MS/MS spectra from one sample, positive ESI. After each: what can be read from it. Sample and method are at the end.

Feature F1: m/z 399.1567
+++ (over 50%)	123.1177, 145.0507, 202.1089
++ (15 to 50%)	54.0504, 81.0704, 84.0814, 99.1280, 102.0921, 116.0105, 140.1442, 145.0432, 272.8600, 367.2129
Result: By mass alone: 140.1442 C9H18N+, 102.0921 C5H12NO+, 84.0814 C5H10N+, 81.0704 C6H9+. Retention time: 8.9 min.

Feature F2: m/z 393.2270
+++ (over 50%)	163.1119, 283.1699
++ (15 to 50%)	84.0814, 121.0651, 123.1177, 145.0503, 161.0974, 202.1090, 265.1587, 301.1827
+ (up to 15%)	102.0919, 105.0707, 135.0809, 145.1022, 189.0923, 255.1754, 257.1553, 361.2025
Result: By mass alone: 163.1119 C11H15O+, 145.0503 C6H9O4+, 135.0809 C9H11O+, 121.0651 C8H9O+, 102.0919 C5H12NO+, 84.0814 C5H10N+. Retention time: 8.9 min.

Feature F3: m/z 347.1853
+++ (over 50%)	121.0650 [C8H9O+], 163.1119 [C11H15O+ (loss of C9H12O4)], 265.1588 [C19H21O+ (loss of CH6O4)]
++ (15 to 50%)	93.0706 [C7H9+], 97.0656 [C6H9O+], 105.0707 [C8H9+], 139.0766 [C8H11O2+], 145.1014 [C11H13+], 161.0975 [C11H13O+ (loss of C9H14O4)], 225.1292, 241.1586 [C17H21O+ (loss of C3H6O4)], 255.1766, 269.1538 [C18H21O2+ (loss of C2H6O3)], 283.1694 [C19H23O2+ (loss of CH2O2 + H2O)], 286.1561 [C18H22O3+•], 287.1642 [C18H23O3+ (loss of C2H4O2)], 301.1824, 347.1854 [C20H27O5+ (precursor)]
Result: Likely formula C20H26O5 ([M+H]+, ion C20H27O5+). Likely class: Steroids and steroid derivatives. Retention time: 8.9 min.
Candidates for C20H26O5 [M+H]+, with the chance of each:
- CC12CCC(=O)C=C1CCC1C2C(=O)CC2(C)C1CCC2(O)C(=O)O, p=0.27
- CC12CCC(=O)C=C1CCC1C2C(=O)C2(C)C1CCC2(O)C(=O)CO, p=0.06
- CC12CCC(=O)C=C1CCC1C3CCC(O)(C(=O)CO)C3CC(=O)C12, p=0.04
- none of these, p=0.63

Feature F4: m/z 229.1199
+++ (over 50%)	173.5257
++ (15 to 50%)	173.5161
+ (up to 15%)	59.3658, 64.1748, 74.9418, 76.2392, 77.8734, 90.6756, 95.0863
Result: Best ion formula, uncertain: C13H18NaO2+. This ion alone may not settle the call. Some main peaks are unassigned, so the spectrum may be mixed. Retention time: 9.1 min.

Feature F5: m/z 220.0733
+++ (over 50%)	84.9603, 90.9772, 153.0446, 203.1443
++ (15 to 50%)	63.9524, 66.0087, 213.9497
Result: Ion formula C13H11NNaO+; adduct and structure open. This ion alone may not settle the call. Some main peaks are unassigned, so the spectrum may be mixed. Retention time: 9.1 min.

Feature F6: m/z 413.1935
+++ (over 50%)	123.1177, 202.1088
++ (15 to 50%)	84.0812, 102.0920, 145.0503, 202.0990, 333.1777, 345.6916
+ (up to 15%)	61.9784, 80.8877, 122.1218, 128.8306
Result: By mass alone: 145.0503 C6H9O4+, 102.0920 C5H12NO+, 84.0812 C5H10N+. Retention time: 9.1 min.

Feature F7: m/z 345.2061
+++ (over 50%)	147.0806 [C10H11O+ (loss of C11H18O3)], 173.0963 [C12H13O+ (loss of C9H16O3)]
++ (15 to 50%)	107.0864 [C8H11+], 121.0650 [C8H9O+], 135.0815 [C9H11O+], 163.1120 [C11H15O+ (loss of C10H14O3)], 171.0807 [C12H11O+ (loss of C9H18O3)], 345.2093 [C21H29O4+ (precursor)]
+ (up to 15%)	81.0707 [C6H9+], 95.0864 [C7H11+], 97.0654 [C6H9O+], 119.0864 [C9H11+], 133.1020 [C10H13+], 143.0864 [C11H11+], 145.1023 [C11H13+], 161.0976, 202.1089, 327.1975
Result: Likely formula C21H28O4 ([M+H]+, ion C21H29O4+). Likely class: Steroids and steroid derivatives. Retention time: 9.2 min.
Candidates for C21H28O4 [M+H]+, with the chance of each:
- CC12C=CC(=O)C=C1CCC1C2C(O)CC2(C)C(C(=O)CO)CCC12, p=0.25
- Deprodone, CC(=O)C1(O)CCC2C3CCC4=CC(=O)C=CC4(C)C3C(O)CC21C, p=0.18
- CC1CC2C3CCC4=CC(=O)C=CC4(C)C3C(O)CC2(C)C1C(=O)O, p=0.03
- CC12C=CC(=O)C=C1CCC1C2C(O)CC2(C)C1CCC2(C)C(=O)O, p=0.03
- none of these, p=0.51

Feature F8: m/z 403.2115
+++ (over 50%)	163.1119 [C11H15O+]
++ (15 to 50%)	121.0658 [C8H9O+], 343.1907 [C21H27O4+ (loss of C2H4O2)]
+ (up to 15%)	105.0701 [C8H9+], 107.0865 [C8H11+], 135.0815 [C9H11O+], 145.1014 [C11H13+], 147.0805 [C10H11O+], 239.1434 [C17H19O+ (loss of C6H12O5)], 265.1586 [C19H21O+ (loss of C4H10O5)], 267.0966, 279.1747 [C20H23O+ (loss of C3H8O5)], 283.1695 [C19H23O2+ (loss of C4H8O4)], 299.1642 [C19H23O3+ (loss of C4H8O3)], 301.1796 [C19H25O3+ (loss of C4H6O3)], 307.1695 [C21H23O2+ (loss of C2H8O4)], 325.1801 [C21H25O3+ (loss of C2H6O3)], 370.2074
Result: Tentatively Cortisone acetate, CC(=O)OCC(=O)C1(O)CCC2C3CCC4=CC(=O)CCC4(C)C3C(=O)CC21C (C23H30O6, [M+H]+). Likely class: Steroids and steroid derivatives. Retention time: 9.2 min.
Candidates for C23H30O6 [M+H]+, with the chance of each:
- Cortisone acetate, CC(=O)OCC(=O)C1(O)CCC2C3CCC4=CC(=O)CCC4(C)C3C(=O)CC21C, p=0.56
- CC(=O)OCC(=O)C1(O)C(O)CC2C3CCC4=CC(=O)CCC4(C)C3=CCC21C, p=0.05
- CC(=O)OCC(=O)C1(O)CCC2C3CC(=O)C4=CC(=O)CCC4(C)C3CCC21C, p=0.04
- CC(=O)OCC(=O)C1CCC2C3C(O)CC4=CC(=O)CCC4(C)C3C(=O)CC12C (in silico), p=0.03
- none of these, p=0.32

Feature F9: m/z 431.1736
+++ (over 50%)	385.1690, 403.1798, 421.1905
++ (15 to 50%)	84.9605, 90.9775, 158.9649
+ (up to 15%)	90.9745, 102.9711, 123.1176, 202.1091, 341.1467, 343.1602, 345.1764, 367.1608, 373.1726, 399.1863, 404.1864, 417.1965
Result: Losses from the precursor: CO to 403.1798, CH2O2 to 385.1690. By mass alone: 123.1176 C9H15+. Retention time: 9.3 min.

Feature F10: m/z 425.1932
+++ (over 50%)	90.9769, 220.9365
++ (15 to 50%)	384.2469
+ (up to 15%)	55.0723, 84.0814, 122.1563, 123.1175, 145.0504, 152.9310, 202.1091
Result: By mass alone: 145.0504 C6H9O4+, 123.1175 C9H15+, 84.0814 C5H10N+. Retention time: 9.3 min.

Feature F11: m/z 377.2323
+++ (over 50%)	97.0651 [C6H9O+], 121.0650 [C8H9O+], 123.0807 [C8H11O+]
++ (15 to 50%)	95.0864 [C7H11+], 105.0708 [C8H9+], 119.0865 [C9H11+], 131.0866 [C10H11+], 133.1024 [C10H13+], 135.0816 [C9H11O+], 143.0866 [C11H11+], 145.1014 [C11H13+], 147.1180 [C11H15+], 157.1012 [C12H13+], 159.1170 [C12H15+], 163.1121 [C11H15O+], 171.1182 [C13H15+], 281.1900 [C20H25O+ (loss of C2H8O4)], 309.1874
Result: Likely formula C22H32O5 ([M+H]+, ion C22H33O5+). Likely class: Steroids and steroid derivatives. Retention time: 9.4 min.
Candidates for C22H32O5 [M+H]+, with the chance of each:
- CC1CC2C3CCC4=CC(=O)CCC4(C)C3C(O)CC2(C)C1C(O)C(=O)O, p=0.07
- 16-Methylhydrocortisone, CC1CC2C3CCC4=CC(=O)CCC4(C)C3C(O)CC2(C)C1(O)C(=O)CO, p=0.05
- CC12CCC(=O)C=C1CCC1C2C(O)CC2(C)C(O)(C(=O)CO)CCC12C, p=0.03
- COCC(=O)C1(O)CCC2C3CCC4=CC(=O)CCC4(C)C3C(O)CC21C, p=0.03
- CCOC1(C(=O)O)CCC2C3CCC4=CC(=O)CCC4(C)C3C(O)CC21C, p=0.03
- none of these, p=0.79

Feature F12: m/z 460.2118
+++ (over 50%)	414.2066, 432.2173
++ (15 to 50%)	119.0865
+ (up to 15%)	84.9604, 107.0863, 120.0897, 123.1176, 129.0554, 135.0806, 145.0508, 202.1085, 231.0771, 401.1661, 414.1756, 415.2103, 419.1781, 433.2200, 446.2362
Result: Losses from the precursor: CO to 432.2173, CH2O2 to 414.2066. By mass alone: 135.0806 C9H11O+. Retention time: 9.5 min.

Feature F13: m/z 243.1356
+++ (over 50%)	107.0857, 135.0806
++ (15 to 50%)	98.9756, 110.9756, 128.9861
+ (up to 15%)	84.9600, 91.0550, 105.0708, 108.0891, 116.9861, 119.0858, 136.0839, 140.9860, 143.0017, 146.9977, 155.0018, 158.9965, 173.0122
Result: By mass alone: 135.0806 C9H11O+, 119.0858 C9H11+, 107.0857 C8H11+. Retention time: 9.7 min.

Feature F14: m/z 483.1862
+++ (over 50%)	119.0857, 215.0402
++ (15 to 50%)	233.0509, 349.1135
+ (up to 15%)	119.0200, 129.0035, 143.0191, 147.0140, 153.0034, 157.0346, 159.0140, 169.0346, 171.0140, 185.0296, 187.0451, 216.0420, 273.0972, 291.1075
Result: Tentative formulas, best first: C23H31O11+ (score 0.86, explains 87%). The first would be C23H30O11 as [M+H]+. If C23H31O11+: main product ions: 349.1135 C14H21O10+, 291.1075 C12H19O8+, 273.0972 C12H17O7+, 233.0509 C5H13O10+, 215.0402 C5H11O9+, 187.0451 C4H11O8+, 185.0296 C4H9O8+, 171.0140 C3H7O8+, 169.0346 C4H9O7+, 159.0140 C2H7O8+, 157.0346 C3H9O7+, 153.0034 C3H5O7+, 143.0191 C2H7O7+, 129.0035 CH5O7+, 119.0857 C9H11+. Retention time: 9.7 min.

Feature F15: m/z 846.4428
+++ (over 50%)	119.0857 [C9H11+]
++ (15 to 50%)	135.0806 [C9H11O+]
+ (up to 15%)	90.9776, 111.0973, 111.1019, 148.9139, 203.1759, 213.2294, 437.1963 [C26H29O6+], 604.4977, 645.0229, 658.4177, 677.3723
Result: Best ion formula, uncertain: C48H64NO12+. This ion alone may not settle the call. Retention time: 9.8 min.

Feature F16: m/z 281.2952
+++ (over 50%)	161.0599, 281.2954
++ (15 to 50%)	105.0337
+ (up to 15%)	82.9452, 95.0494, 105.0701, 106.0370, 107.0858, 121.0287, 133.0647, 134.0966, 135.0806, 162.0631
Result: Best ion formula, uncertain: C18H37N2+. This ion alone may not settle the call. Some main peaks are unassigned, so the spectrum may be mixed. Retention time: 9.9 min.

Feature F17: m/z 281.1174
+++ (over 50%)	161.0599 [C10H9O2+ (loss of C8H8O)]
++ (15 to 50%)	105.0337 [C7H5O+ (loss of C11H12O2)]
+ (up to 15%)	71.9509, 91.0551 [C7H7+ (loss of C11H10O3)], 95.0500 [C6H7O+ (loss of C12H10O2)], 105.0705, 107.0864 [C8H11+ (loss of C10H6O3)], 115.0550, 129.0708 [C10H9+ (loss of C8H8O3)], 133.0657, 147.0447, 161.0962 [C11H13O+ (loss of C7H4O2)], 162.0646, 212.0073, 220.0624
Result: Likely formula C18H16O3 ([M+H]+, ion C18H17O3+). Retention time: 9.9 min.
Candidates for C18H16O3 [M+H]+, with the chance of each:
- 5-(4-methoxyphenyl)-1-phenylpent-4-ene-1,3-dione, COc1ccc(C=CC(=O)CC(=O)c2ccccc2)cc1, p=0.10
- 2-methyl-1,5-diphenylpentane-1,3,5-trione, CC(C(=O)CC(=O)c1ccccc1)C(=O)c1ccccc1, p=0.03
- none of these, p=0.87

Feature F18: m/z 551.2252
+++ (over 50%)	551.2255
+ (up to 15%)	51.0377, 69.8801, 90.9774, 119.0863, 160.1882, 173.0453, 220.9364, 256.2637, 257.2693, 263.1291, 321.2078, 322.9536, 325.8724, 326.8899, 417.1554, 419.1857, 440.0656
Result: By mass alone: 173.0453 C7H9O5+, 119.0863 C9H11+. Retention time: 9.9 min.

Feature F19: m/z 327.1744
+++ (over 50%)	129.0701 [C10H9+ (loss of C14H14O)]
++ (15 to 50%)	91.0545 [C7H7+], 207.1171 [C16H15+ (loss of C8H8O)]
+ (up to 15%)	66.0282, 83.9211, 100.0763, 105.0343 [C7H5O+], 105.0706 [C8H9+], 130.0743, 149.0606, 157.8247, 202.1085, 233.0396, 257.7340, 268.9182, 310.3132, 310.3491
Result: Likely formula C24H22O ([M+H]+, ion C24H23O+). Retention time: 10.0 min.
Candidates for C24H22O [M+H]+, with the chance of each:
- O=C(CC(CC=Cc1ccccc1)c1ccccc1)c1ccccc1 (in silico), p=0.11
- none of these, p=0.89

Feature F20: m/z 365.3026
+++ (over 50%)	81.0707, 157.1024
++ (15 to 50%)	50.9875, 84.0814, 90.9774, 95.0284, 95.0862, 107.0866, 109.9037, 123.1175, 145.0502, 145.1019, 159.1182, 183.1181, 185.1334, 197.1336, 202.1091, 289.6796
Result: By mass alone: 145.1019 C11H13+, 145.0502 C6H9O4+, 123.1175 C9H15+, 95.0862 C7H11+, 84.0814 C5H10N+. Retention time: 10.1 min.

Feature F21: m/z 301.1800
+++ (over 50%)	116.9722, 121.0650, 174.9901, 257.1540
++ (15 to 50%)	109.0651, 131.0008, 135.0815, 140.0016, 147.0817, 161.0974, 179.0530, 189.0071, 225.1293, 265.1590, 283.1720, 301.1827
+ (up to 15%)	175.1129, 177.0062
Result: Losses from the precursor: 2 H2O to 265.1590. By mass alone: 121.0650 C8H9O+, 109.0651 C7H9O+. Retention time: 10.2 min.

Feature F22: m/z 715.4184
+++ (over 50%)	369.2039 [C21H30NaO4+], 697.4081 [C42H58NaO7+ (loss of H2O)], 715.4186 [C42H60NaO8+ (precursor)]
++ (15 to 50%)	698.4116
+ (up to 15%)	295.1671, 310.1901, 311.1983, 370.2072, 382.2119, 383.2193, 387.2149, 669.4127 [C41H58NaO6+ (loss of CH2O2)]
Result: Best ion formula, uncertain: C42H60NaO8+. Retention time: 10.2 min.

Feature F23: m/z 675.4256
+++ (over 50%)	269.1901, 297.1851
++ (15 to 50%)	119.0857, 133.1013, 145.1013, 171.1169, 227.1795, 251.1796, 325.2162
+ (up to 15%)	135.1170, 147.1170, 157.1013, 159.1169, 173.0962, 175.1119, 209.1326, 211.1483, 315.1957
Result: Tentative formulas, best first: C42H59O7+ (score 0.80, explains 100%). The first would be C42H58O7 as [M+H]+. If C42H59O7+: assigned ions: 325.2162 C22H29O2+, 315.1957 C20H27O3+, 297.1851 C20H25O2+, 269.1901 C19H25O+, 251.1796 C19H23+, 227.1795 C17H23+, 211.1483 C16H19+, 209.1326 C16H17+, 175.1119 C12H15O+, 173.0962 C12H13O+, 171.1169 C13H15+, 159.1169 C12H15+, 157.1013 C12H13+, 147.1170 C11H15+, 145.1013 C11H13+, 135.1170 C10H15+, 133.1013 C10H13+, 119.0857 C9H11+. Retention time: 10.2 min.

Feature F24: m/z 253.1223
+++ (over 50%)	117.0709 [C9H9+ (loss of C8H8O2)], 149.0599 [C9H9O2+ (loss of C8H8)]
++ (15 to 50%)	91.0550 [C7H7+ (loss of C10H10O2)], 93.0706 [C7H9+ (loss of C10H8O2)], 121.0652 [C8H9O+ (loss of C9H8O)]
+ (up to 15%)	56.0170, 105.0707 [C8H9+ (loss of C9H8O2)], 115.0553 [C9H7+ (loss of C8H10O2)], 147.9578, 155.8381, 176.8797, 211.9605, 218.9411
Result: Likely formula C17H16O2 ([M+H]+, ion C17H17O2+). Retention time: 10.2 min.

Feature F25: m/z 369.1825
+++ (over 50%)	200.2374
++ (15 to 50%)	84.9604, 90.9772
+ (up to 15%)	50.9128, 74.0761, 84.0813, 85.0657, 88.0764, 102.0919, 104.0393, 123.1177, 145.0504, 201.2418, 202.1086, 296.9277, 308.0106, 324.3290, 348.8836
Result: By mass alone: 145.0504 C6H9O4+, 102.0919 C5H12NO+, 88.0764 C4H10NO+, 84.0813 C5H10N+. Retention time: 10.3 min.

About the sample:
Mass spectrometer: Thermo Fusion
Sample: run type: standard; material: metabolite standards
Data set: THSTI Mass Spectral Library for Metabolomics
Tags: metabolomics, standards
Accession: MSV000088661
